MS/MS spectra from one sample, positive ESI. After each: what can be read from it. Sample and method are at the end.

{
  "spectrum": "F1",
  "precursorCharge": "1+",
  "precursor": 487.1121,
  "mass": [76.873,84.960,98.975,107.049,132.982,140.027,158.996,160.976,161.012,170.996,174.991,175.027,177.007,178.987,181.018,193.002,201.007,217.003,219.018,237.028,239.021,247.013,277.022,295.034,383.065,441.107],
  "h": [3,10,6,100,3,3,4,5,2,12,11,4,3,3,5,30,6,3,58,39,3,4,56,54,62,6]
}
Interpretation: Ranked ion formulas (unconfirmed): C18H23N4O10S+, score 0.12. tR 1.5 min.

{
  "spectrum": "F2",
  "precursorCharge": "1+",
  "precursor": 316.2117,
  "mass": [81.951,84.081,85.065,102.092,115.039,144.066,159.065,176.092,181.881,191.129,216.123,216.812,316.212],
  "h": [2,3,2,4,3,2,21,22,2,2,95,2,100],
  "label": ["","","","","","","C7H11O4+","C7H14NO4+","","","C10H18NO4+","","precursor"]
}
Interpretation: Tentatively COC(=O)CCC(=O)OCCN1C(C)(C)CC(O)CC1(C)C (C16H29NO5, [M+H]+). tR 1.5 min.
Chance of each structure for C16H29NO5 [M+H]+: COC(=O)CCC(=O)OCCN1C(C)(C)CC(O)CC1(C)C, p=0.65; C=C(CC(=O)OC)OOCCN1C(C)(C)CC(O)CC1(C)C, p=0.06; COC(=O)CCC(=O)OCCN1C(C)(C)CCC(O)C1(C)C, p=0.03; none of these, p=0.26

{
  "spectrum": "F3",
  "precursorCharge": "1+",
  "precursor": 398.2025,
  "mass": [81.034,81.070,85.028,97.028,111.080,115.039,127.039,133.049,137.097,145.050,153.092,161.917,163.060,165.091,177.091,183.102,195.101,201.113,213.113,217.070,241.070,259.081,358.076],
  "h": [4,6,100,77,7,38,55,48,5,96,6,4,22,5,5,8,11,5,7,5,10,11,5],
  "label": ["C5H5O+","C6H9+","C4H5O2+","C5H5O2+","C7H11O+","C5H7O3+","C6H7O3+","C5H9O4+","C9H13O+","C6H9O4+","C9H13O2+","","C6H11O5+","C10H13O2+","C11H13O2+","C10H15O3+","C11H15O3+","C10H17O4+","C11H17O4+","C9H13O6+","","",""]
}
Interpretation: [M+NH4]+ of C16H28O10; a weak lead is C=C(C)CCOC1OC(COC2OCC(O)C(O)C2O)C(O)C(O)C1O or something close to it. tR 1.7 min.
Chance of each structure for C16H28O10 [M+NH4]+: C=C(C)CCOC1OC(COC2OCC(O)C(O)C2O)C(O)C(O)C1O, p=0.08; C=C(C)CCOC1OC(COC2OC(CO)C(O)C2O)C(O)C(O)C1O, p=0.05; CCC=CCOC1OC(COC2OCC(O)C(O)C2O)C(O)C(O)C1O, p=0.05; none of these, p=0.82

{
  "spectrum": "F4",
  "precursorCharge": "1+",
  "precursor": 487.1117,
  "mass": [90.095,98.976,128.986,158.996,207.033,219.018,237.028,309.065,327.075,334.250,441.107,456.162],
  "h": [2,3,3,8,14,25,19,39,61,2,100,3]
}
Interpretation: Likely metal adduct ion. tR 1.9 min.

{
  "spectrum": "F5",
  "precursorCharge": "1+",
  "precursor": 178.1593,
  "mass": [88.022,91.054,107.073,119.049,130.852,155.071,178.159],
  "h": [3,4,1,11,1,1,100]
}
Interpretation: Ion formula probably C12H20N+. tR 2.7 min.

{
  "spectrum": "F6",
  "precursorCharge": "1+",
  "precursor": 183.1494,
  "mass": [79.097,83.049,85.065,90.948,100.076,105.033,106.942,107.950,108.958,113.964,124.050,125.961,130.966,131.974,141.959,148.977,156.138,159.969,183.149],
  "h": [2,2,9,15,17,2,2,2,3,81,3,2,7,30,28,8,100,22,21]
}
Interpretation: The ion is C10H19N2O+. This scan alone may not settle the call. Much of the strong signal is not assigned to this ion. tR 2.9 min.

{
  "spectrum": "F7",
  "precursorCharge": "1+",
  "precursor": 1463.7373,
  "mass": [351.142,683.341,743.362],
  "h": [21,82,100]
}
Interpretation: Ion formula probably C76H112NaO26+. Much of the strong signal is not assigned to this ion. tR 3.7 min.

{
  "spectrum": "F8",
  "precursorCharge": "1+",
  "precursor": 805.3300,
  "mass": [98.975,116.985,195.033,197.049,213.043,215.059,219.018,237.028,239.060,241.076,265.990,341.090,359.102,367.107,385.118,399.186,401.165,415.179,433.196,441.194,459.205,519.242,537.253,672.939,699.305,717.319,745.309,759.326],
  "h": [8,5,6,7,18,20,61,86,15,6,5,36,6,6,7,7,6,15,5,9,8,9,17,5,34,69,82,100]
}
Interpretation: Mass differences fit CH2O2 to 759.326, C2H4O2 to 745.309. tR 3.7 min.

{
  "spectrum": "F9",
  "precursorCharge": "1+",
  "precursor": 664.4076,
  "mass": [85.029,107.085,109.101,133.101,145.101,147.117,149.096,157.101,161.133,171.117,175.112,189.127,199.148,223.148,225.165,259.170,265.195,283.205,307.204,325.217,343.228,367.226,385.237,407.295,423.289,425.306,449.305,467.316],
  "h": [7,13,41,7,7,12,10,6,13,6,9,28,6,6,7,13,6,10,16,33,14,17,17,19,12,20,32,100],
  "label": ["C4H5O2+","C8H11+","C8H13+","C10H13+","C11H13+","C11H15+","C10H13O+","C12H13+","C12H17+","C13H15+","C12H15O+","C13H17O+","C15H19+","C17H19+","C17H21+","C17H23O2+","C20H25+","C20H27O+","","C22H29O2+","C22H31O3+","C24H31O3+","C24H33O4+","C28H39O2+","C28H39O3+","C28H41O3+","","C30H43O4+"]
}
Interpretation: C36H58NO10+; most likely C36H54O10 as [M+NH4]+. No structure assigned. Likely class: Steroids and steroid derivatives. tR 4.1 min.
Chance of each structure for C36H54O10 [M+NH4]+: CC(C)=CC1CC(C)(O)C2C(CC3(C)C4CC=C5C(CC(OC6OC(CO)C(O)C(O)C6O)C(=O)C5(C)C)C4(C)C(=O)CC23C)O1 (in silico), p=0.12; none of these, p=0.88

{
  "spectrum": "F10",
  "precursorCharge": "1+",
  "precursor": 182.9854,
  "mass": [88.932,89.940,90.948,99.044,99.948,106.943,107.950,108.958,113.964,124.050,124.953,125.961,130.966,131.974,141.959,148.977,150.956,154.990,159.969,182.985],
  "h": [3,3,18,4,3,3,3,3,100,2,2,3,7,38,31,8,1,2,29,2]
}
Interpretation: Likely inorganic or metal-containing ion. tR 4.4 min.

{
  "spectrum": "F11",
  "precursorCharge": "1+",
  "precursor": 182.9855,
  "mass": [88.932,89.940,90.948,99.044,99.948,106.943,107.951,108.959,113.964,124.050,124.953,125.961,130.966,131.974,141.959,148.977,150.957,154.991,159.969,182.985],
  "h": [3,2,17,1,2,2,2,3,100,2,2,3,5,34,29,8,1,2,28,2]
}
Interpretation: Likely inorganic or metal-containing ion. tR 4.5 min.

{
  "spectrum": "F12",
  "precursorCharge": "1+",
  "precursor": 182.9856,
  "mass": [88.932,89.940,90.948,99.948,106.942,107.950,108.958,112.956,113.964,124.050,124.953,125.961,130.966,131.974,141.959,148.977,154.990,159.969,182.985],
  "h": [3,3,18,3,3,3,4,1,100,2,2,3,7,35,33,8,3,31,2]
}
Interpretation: Likely inorganic or metal-containing ion. tR 4.6 min.

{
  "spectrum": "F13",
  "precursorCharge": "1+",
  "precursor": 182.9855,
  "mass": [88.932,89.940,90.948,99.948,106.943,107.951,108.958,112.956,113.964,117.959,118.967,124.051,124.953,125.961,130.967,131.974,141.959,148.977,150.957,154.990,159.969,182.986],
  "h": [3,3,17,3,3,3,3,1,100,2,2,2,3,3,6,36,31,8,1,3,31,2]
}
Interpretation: Likely inorganic or metal-containing ion. tR 4.7 min.

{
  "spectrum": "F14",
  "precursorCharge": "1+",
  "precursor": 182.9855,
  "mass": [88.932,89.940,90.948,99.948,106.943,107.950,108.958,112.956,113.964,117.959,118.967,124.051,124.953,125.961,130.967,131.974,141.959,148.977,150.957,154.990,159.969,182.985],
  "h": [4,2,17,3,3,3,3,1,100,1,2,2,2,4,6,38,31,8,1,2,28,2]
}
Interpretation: Likely inorganic or metal-containing ion. tR 4.7 min.

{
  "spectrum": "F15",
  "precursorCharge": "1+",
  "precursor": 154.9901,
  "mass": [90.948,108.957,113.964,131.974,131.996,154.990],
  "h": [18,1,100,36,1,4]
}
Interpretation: Likely inorganic or metal-containing ion. tR 4.8 min.

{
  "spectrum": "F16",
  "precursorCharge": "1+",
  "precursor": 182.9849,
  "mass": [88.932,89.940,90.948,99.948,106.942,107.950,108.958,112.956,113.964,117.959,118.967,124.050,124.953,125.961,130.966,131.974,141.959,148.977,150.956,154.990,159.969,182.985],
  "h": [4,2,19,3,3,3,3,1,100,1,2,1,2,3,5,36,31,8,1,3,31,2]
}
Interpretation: Likely inorganic or metal-containing ion. tR 4.8 min.

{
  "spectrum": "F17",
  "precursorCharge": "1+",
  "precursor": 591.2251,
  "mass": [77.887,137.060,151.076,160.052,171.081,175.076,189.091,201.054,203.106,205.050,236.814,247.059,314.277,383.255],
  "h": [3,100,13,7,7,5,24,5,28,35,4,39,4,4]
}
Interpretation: Ranked ion formulas (unconfirmed): C33H35O10+, score 0.12. tR 4.9 min.

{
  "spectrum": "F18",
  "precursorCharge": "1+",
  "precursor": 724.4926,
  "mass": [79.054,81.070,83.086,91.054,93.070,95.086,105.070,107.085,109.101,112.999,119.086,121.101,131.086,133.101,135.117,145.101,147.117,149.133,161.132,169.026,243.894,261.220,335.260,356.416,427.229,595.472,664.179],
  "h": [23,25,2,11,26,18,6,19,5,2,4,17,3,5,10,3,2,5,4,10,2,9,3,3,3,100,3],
  "label": ["C6H7+","C6H9+","","C7H7+","C7H9+","C7H11+","C8H9+","C8H11+","C8H13+","","","C9H13+","","C10H13+","C10H15+","","","C11H17+","","C4H10O5P+","","C18H29O+","","","","",""]
}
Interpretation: Ion formula probably C40H71NO8P+. tR 5.0 min.

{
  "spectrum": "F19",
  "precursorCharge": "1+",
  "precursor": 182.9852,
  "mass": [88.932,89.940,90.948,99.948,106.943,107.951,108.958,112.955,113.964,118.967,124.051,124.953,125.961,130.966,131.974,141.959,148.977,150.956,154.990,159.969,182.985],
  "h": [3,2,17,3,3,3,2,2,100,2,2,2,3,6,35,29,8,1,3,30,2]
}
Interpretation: Likely inorganic or metal-containing ion. tR 5.0 min.

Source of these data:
Source: Cucumis melo
MS platform: q-exactive
Study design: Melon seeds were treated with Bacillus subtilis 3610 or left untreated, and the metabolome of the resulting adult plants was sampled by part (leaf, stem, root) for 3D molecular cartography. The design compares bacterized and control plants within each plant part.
Run details: time: 45 days plant; treatment: untreated seeds (control); material: root
Data set: Bacterized plants 2 - control and 3610
Repository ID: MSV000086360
